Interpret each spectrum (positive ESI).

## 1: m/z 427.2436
* 57.070	0.09 <C4H9+>
* 69.070	0.07 <C5H9+>
* 71.086	0.11 <C5H11+>
* 81.070	0.14 <C6H9+>
* 83.086	0.08 <C6H11+>
* 95.086	0.22 <C7H11+>
* 97.101	0.06 <C7H13+>
* 109.101	0.13 <C8H13+>
* 111.080	0.06 <C7H11O+>
* 121.101	0.08 <C9H13+>
* 123.116	0.08 <C9H15+>
* 139.111	0.12 <C9H15O+>
* 147.116	0.06 <C11H15+>
* 149.132	0.08 <C11H17+>
* 161.132	0.08 <C12H17+>
* 167.103	0.25 <C8H16NaO2+>
* 189.015	0.11 <C8H6NaO4+>
* 203.127	0.27 <C10H19O4+>
* 233.152	0.06
* 301.140	0.22 <C16H22NaO4+ (C8H14O lost)>
* 315.118	0.31
* 427.243	1.00 <precursor>
Result: Tentative composition C24H36NaO5+. Observed at 1421 s.

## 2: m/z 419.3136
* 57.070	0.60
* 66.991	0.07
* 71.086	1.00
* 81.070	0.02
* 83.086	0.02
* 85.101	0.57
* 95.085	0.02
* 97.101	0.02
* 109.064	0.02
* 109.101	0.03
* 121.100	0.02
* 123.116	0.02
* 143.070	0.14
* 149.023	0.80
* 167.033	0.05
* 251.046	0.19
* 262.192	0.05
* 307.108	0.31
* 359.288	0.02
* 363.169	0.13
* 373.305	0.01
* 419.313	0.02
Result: Low-mass fragments fit 85.101 C6H13+, 71.086 C5H11+. Observed at 1423 s.

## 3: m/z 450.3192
* 57.070	0.20 <C4H9+>
* 69.071	0.04 <C5H9+>
* 71.086	0.29 <C5H11+>
* 74.097	0.39
* 81.070	0.05 <C6H9+>
* 83.086	0.04
* 95.086	0.04
* 102.091	0.05
* 109.101	0.33 <C8H13+>
* 113.096	0.15 <C7H13O+>
* 127.111	1.00 <C8H15O+>
* 149.023	0.69 <C8H5O3+>
* 287.749	0.03
* 311.295	0.05 <C20H39O2+ (C6H5NO3 lost)>
* 365.796	0.04
* 368.351	0.68
* 432.379	0.34
Result: Tentative composition C26H44NO5+. Observed at 1423 s.

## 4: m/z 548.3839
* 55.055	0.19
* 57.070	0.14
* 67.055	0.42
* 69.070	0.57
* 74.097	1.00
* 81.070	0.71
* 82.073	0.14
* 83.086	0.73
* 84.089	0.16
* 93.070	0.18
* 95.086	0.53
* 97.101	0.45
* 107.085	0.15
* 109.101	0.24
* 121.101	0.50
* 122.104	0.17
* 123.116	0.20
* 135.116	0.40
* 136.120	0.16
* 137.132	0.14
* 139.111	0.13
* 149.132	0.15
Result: Low-mass fragments fit 149.132 C11H17+, 139.111 C9H15O+, 137.132 C10H17+, 135.116 C10H15+, 123.116 C9H15+, 121.101 C9H13+, 109.101 C8H13+, 107.085 C8H11+, 97.101 C7H13+, 95.086 C7H11+, 93.070 C7H9+, 83.086 C6H11+, 81.070 C6H9+, 74.097 C4H12N+, 69.070 C5H9+, 67.055 C5H7+. Candidate ion formulas, none certain: C32H55NO4P+ (82% of fragment height). Observed at 1424 s.

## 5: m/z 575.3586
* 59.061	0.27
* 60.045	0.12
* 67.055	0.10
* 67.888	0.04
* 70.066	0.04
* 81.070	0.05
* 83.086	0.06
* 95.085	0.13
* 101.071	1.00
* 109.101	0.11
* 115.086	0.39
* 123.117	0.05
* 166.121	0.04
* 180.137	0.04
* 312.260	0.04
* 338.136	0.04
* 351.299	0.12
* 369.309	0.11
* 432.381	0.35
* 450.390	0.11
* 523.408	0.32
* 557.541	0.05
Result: Low-mass fragments fit 115.086 C5H11N2O+, 109.101 C8H13+, 101.071 C4H9N2O+, 95.085 C7H11+, 83.086 C6H11+, 67.055 C5H7+, 60.045 C2H6NO+, 59.061 C2H7N2+. Observed at 1424 s.

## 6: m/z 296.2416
* 55.055	0.02
* 57.034	0.03
* 59.050	1.00 <C3H7O+>
* 87.044	0.03
* 89.060	0.10 <C4H9O2+>
* 101.059	0.02
* 101.096	0.02
* 111.980	0.02
* 117.091	0.47 <C6H13O2+ (C8H21NO3 lost)>
* 133.085	0.03
* 175.133	0.04
* 251.185	0.14 <C12H27O5+ (C2H7N lost)>
* 254.247	0.12
* 255.250	0.86
Result: Tentative composition C14H34NO5+. Observed at 1425 s.
Chance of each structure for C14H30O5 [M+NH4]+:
- CCOCC(C)OCC(C)OCC(C)OCC(C)O: 0.27
- 2-[2-[2-(2-ethoxypropoxy)propoxy]propoxy]propan-1-ol, CCOC(C)COC(C)COC(C)COC(C)CO: 0.08
- CCOCCCOCCCOCCCOCCCO (in silico): 0.03
- other: 0.62

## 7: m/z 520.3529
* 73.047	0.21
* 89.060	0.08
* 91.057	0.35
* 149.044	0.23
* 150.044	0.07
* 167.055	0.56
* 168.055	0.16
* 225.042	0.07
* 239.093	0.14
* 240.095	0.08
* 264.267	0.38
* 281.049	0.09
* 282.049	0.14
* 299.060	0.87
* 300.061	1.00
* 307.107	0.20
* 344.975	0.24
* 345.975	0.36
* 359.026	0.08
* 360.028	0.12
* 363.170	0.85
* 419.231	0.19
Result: Low-mass fragments fit 168.055 C10H6N3+, 149.044 C5H9O5+, 89.060 C4H9O2+. Observed at 1426 s.

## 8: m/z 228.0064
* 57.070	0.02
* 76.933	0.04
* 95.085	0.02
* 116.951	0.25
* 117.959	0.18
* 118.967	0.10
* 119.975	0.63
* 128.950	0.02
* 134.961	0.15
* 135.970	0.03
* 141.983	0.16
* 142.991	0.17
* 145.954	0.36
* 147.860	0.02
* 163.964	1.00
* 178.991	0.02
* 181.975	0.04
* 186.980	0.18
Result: Likely inorganic or metal-containing ion. Observed at 1428 s.

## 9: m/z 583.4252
* 57.071	0.04
* 69.070	0.02
* 75.882	0.01
* 83.086	0.02
* 113.070	0.02
* 115.086	0.02
* 125.132	0.02
* 337.301	0.02
* 356.908	0.02
* 369.352	0.03
* 375.094	0.02
* 384.852	0.02
* 415.237	0.16 <C25H36O3P+ (C12H24 lost)>
* 421.776	0.02
* 471.199	0.02
* 471.301	0.99 <C29H44O3P+ (C8H16 lost)>
* 527.363	1.00 <C33H52O3P+ (C4H8 lost)>
Result: Ion C37H60O3P+, likely [M+H]+ of C37H59O3P; structure open. Class: Benzene and substituted derivatives. Observed at 1430 s.
Chance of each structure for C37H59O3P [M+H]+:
- CCCCC(CC)COP1Oc2c(cc(C(C)(C)C)cc2C(C)(C)C)Cc2cc(C(C)(C)C)cc(C(C)(C)C)c2O1: 0.19
- CCCCCCCCOP1Oc2c(cc(C(C)(C)C)cc2C(C)(C)C)Cc2cc(C(C)(C)C)cc(C(C)(C)C)c2O1: 0.11
- CCCCCCCCOc1c(C(C)(C)C)cc(C(C)(C)C)c2c1Cc1cc(C(C)(C)C)cc(C(C)(C)C)c1OPO2: 0.03
- other: 0.67

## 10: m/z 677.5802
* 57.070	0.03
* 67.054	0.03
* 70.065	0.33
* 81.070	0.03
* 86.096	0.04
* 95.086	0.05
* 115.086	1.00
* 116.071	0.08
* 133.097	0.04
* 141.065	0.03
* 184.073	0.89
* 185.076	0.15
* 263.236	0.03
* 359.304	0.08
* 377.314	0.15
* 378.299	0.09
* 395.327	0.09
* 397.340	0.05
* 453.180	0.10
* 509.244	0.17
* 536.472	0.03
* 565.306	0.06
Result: Low-mass fragments fit 116.071 C5H10NO2+, 115.086 C5H11N2O+, 70.065 C4H8N+. Often a marker: 70.065 (proline immonium); isomers are possible. Observed at 1434 s.

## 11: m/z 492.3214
* 57.070	0.10 <C4H9+>
* 58.066	0.02
* 69.070	0.02
* 71.086	0.02
* 81.070	0.02
* 83.086	0.02
* 85.101	0.02
* 89.060	0.05
* 95.086	0.05 <C7H11+>
* 97.101	0.02
* 109.101	0.03
* 164.107	0.07 <C10H14NO+>
* 224.236	0.03
* 236.201	0.02
* 236.236	0.37 <C16H30N+>
* 254.247	0.07 <C16H32NO+>
* 270.242	0.05
* 307.108	0.23 <C16H20O4P+ (C12H27N lost)>
* 337.273	0.03
* 363.170	1.00 <C20H28O4P+ (C8H19N lost)>
* 419.232	0.16 <C24H36O4P+ (C4H11N lost)>
* 474.426	0.12
Result: Tentative composition C28H47NO4P+. Another ion of the same compound would help confirm this. Observed at 1437 s.

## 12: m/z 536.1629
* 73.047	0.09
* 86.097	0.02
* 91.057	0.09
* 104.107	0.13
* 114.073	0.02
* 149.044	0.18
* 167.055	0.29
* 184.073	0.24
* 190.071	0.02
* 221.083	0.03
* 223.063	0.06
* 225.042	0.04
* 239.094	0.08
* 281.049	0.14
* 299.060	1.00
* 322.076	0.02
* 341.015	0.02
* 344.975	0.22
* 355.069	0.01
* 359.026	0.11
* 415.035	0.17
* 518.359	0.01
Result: Low-mass fragments fit 149.044 C5H9O5+, 104.107 C5H14NO+. Observed at 1439 s.

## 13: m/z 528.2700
* 57.034	0.39 <C3H5O+>
* 67.055	0.16 <C5H7+>
* 69.070	0.06 <C5H9+>
* 79.054	0.14 <C6H7+>
* 81.070	0.17 <C6H9+>
* 91.054	0.17 <C7H7+>
* 93.070	0.14 <C7H9+>
* 95.086	0.16 <C7H11+>
* 103.039	1.00 <C4H7O3+>
* 107.085	0.13 <C8H11+>
* 109.101	0.11 <C8H13+>
* 117.070	0.15 <C9H9+>
* 119.085	0.19 <C9H11+>
* 121.101	0.10 <C9H13+>
* 131.085	0.19 <C10H11+>
* 145.100	0.11 <C11H13+>
* 157.049	0.24 <C7H9O4+>
* 159.116	0.11 <C12H15+>
* 201.163	0.10 <C15H21+>
* 283.262	0.10 <C18H35O2+>
* 387.252	0.14 <C24H35O4+ (C2H8NO4P lost)>
* 472.304	0.19
Result: Tentative composition C26H43NO8P+. Class: Glycerophospholipids. Observed at 1439 s.

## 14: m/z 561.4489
* 57.070	0.21 <C4H9+>
* 67.055	0.22 <C5H7+>
* 69.070	0.29 <C5H9+>
* 81.070	0.45 <C6H9+>
* 83.086	0.17 <C6H11+>
* 95.086	0.40 <C7H11+>
* 97.101	0.21 <C7H13+>
* 107.085	0.17 <C8H11+>
* 109.064	0.33 <C7H9O+>
* 109.101	0.31 <C8H13+>
* 121.101	0.24 <C9H13+>
* 123.117	0.27 <C9H15+>
* 135.117	0.24 <C10H15+>
* 149.132	0.13 <C11H17+>
* 152.106	0.24
* 180.138	0.15
* 311.258	0.24 <C19H35O3+>
* 312.260	0.40
* 418.366	1.00
* 420.317	0.43
* 436.378	0.20
* 520.263	0.34
Result: Tentative composition C35H61O5+. Observed at 1440 s.

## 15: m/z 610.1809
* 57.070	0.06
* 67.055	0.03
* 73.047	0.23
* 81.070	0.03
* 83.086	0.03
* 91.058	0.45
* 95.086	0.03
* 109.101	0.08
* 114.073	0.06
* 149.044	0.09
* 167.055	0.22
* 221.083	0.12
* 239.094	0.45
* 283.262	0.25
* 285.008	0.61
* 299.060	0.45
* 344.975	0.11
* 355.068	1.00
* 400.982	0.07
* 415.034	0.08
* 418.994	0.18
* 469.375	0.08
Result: Likely siloxane background ion. Observed at 1442 s.

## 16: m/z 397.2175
* 69.070	0.07 <C5H9+>
* 81.070	0.13 <C6H9+>
* 95.086	0.27 <C7H11+>
* 97.101	0.08 <C7H13+>
* 107.085	0.07 <C8H11+>
* 109.101	0.19 <C8H13+>
* 121.101	0.10 <C9H13+>
* 123.116	0.10 <C9H15+>
* 135.116	0.09 <C10H15+>
* 149.132	0.08 <C11H17+>
* 161.132	0.07 <C12H17+>
* 177.163	0.08 <C13H21+>
* 179.103	0.16 <C9H16NaO2+>
* 189.163	0.07 <C14H21+>
* 191.179	0.07 <C14H23+>
* 207.098	0.24 <C10H16NaO3+ (C9H18O4 lost)>
* 225.109	0.87 <C10H18NaO4+ (C9H16O3 lost)>
* 265.140	0.11 <C13H22NaO4+ (C6H12O3 lost)>
* 315.302	0.09
* 363.212	1.00
* 365.192	0.07 <C18H30NaO6+ (CH4O lost)>
* 379.207	0.11 <C19H32NaO6+ (H2O lost)>
Result: Ion C19H34NaO7+, likely [M+Na]+ of C19H34O7; structure open. This scan alone may not settle the call. Observed at 1444 s.

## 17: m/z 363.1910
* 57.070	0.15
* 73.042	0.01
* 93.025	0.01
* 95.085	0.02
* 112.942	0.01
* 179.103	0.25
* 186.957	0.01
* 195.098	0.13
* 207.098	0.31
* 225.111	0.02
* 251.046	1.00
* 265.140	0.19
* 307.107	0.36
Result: Tentative composition C19H32KO4+. Another ion of the same compound would help confirm this. Much of the strong signal is not assigned to this ion. Observed at 1445 s.

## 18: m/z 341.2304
* 57.070	0.12 <C4H9+>
* 67.055	0.14 <C5H7+>
* 69.070	0.11 <C5H9+>
* 71.086	0.36 <C5H11+>
* 79.054	0.09 <C6H7+>
* 81.070	0.29 <C6H9+>
* 93.037	0.09
* 93.070	0.21 <C7H9+>
* 95.086	0.32 <C7H11+>
* 97.028	0.15 <C5H5O2+>
* 99.080	0.21 <C6H11O+>
* 109.101	0.13 <C8H13+>
* 111.044	0.14 <C6H7O2+>
* 121.064	0.13 <C8H9O+>
* 121.101	0.25 <C9H13+>
* 131.085	0.24 <C10H11+>
* 149.095	0.24 <C10H13O+ (C9H20O4 lost)>
* 161.132	0.10 <C12H17+ (C7H16O5 lost)>
* 165.127	0.18 <C11H17O+ (C8H16O4 lost)>
* 181.121	1.00 <C11H17O2+ (C8H16O3 lost)>
* 225.147	0.10 <C13H21O3+ (C6H12O2 lost)>
* 305.209	0.14
Result: Ion C19H33O5+, likely [M+H]+ of C19H32O5; structure open. Observed at 1446 s.

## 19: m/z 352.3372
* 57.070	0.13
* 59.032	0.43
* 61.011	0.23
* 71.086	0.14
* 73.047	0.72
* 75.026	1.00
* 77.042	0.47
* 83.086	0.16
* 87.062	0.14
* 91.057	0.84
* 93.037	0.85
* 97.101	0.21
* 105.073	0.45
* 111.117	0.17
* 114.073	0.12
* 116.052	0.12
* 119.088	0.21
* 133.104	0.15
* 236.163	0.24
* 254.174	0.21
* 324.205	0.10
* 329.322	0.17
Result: Low-mass fragments fit 111.117 C8H15+, 97.101 C7H13+, 83.086 C6H11+, 71.086 C5H11+, 57.070 C4H9+. Observed at 1447 s.

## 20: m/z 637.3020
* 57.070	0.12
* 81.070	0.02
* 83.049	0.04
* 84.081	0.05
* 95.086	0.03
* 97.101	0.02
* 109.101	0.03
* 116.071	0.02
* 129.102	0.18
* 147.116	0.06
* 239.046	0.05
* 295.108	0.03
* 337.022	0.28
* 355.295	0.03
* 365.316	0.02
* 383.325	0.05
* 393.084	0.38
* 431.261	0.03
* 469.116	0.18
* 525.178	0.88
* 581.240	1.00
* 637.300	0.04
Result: Neutral losses: C4H8 to 581.240. Low-mass fragments fit 147.116 C11H15+, 129.102 C6H13N2O+, 84.081 C5H10N+. Observed at 1447 s.

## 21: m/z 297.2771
* 57.070	1.00 <C4H9+>
* 69.070	0.63 <C5H9+>
* 71.086	0.91 <C5H11+>
* 81.070	0.48 <C6H9+>
* 83.086	0.72 <C6H11+>
* 85.101	0.57 <C6H13+>
* 95.086	0.50 <C7H11+>
* 97.065	0.27 <C6H9O+>
* 97.101	0.58 <C7H13+>
* 107.085	0.23 <C8H11+ (C11H26O2 lost)>
* 109.101	0.33 <C8H13+ (C11H24O2 lost)>
* 111.117	0.28 <C8H15+ (C11H22O2 lost)>
* 121.101	0.45 <C9H13+ (C10H24O2 lost)>
* 123.117	0.20 <C9H15+ (C10H22O2 lost)>
* 125.096	0.24 <C8H13O+ (C11H24O lost)>
* 135.116	0.44 <C10H15+ (C9H22O2 lost)>
* 139.111	0.31 <C9H15O+ (C10H22O lost)>
* 149.132	0.48 <C11H17+ (C8H20O2 lost)>
* 153.127	0.28 <C10H17O+ (C9H20O lost)>
* 163.147	0.33 <C12H19+ (C7H18O2 lost)>
* 177.163	0.21
* 261.257	0.36 <C19H33+ (2 H2O lost)>
Result: A weak lead: FA 18:1 methyl ester, C19H36O2, [M+H]+. Observed at 1450 s.

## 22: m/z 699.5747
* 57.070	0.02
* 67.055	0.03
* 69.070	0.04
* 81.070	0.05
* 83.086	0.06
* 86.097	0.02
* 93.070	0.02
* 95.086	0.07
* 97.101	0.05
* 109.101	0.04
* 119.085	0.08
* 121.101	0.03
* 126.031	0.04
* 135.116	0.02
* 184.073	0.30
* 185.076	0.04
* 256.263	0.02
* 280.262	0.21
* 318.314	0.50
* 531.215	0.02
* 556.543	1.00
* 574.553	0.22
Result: Low-mass fragments fit 119.085 C9H11+, 95.086 C7H11+, 83.086 C6H11+, 81.070 C6H9+. Observed at 1450 s.

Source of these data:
Species: Pseudovibrio ascidiaceicola
Mass spectrometer: Q Exactive Plus
Preparation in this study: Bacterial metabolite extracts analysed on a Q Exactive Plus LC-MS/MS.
Material: bacterial metabolite extract
Setting: Wadden Sea isolate
Title: microbeMASST submission MPI Bremen
Keywords: Bacteria, Metabolite extract
